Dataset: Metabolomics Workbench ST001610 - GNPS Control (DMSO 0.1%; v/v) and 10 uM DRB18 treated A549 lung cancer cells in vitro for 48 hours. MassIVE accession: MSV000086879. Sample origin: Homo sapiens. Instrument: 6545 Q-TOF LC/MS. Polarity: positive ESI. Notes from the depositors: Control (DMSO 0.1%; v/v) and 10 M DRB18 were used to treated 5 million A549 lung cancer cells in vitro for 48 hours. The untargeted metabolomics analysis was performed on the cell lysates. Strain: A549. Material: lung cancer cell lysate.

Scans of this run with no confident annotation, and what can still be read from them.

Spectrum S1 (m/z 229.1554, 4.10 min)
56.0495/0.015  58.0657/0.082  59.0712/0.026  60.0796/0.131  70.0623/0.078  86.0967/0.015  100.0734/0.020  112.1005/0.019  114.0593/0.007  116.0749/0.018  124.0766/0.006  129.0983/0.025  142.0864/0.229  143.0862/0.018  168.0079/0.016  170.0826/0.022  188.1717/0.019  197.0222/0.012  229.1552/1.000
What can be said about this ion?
Best ion formula, uncertain: C11H21N2O3+. The call may need more than this one scan.
Fragment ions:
  56.0495 C3H6N+
  58.0657 C3H8N+
  86.0967 C5H12N+
  142.0864 C7H12NO2+ (loss of C4H9NO)
  229.1552 precursor
Possible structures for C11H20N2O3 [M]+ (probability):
  Tmap, CC(C(=O)N1CCCC1C(=O)[O-])[N+](C)(C)C, p=0.49
  other, p=0.51

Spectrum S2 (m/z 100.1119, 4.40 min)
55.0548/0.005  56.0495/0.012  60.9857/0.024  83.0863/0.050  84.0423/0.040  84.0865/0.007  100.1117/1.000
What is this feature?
Best ion formula, uncertain: C6H14N+. A better scan would help confirm this.

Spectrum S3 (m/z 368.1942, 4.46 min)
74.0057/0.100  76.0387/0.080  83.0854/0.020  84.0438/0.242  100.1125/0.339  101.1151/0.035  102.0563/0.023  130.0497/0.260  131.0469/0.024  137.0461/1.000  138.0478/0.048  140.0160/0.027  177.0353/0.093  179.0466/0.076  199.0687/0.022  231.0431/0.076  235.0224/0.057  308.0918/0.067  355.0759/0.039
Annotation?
By mass alone: 130.0497 C5H8NO3+, 100.1125 C6H14N+, 84.0438 C4H6NO+, 76.0387 C2H6NO2+.
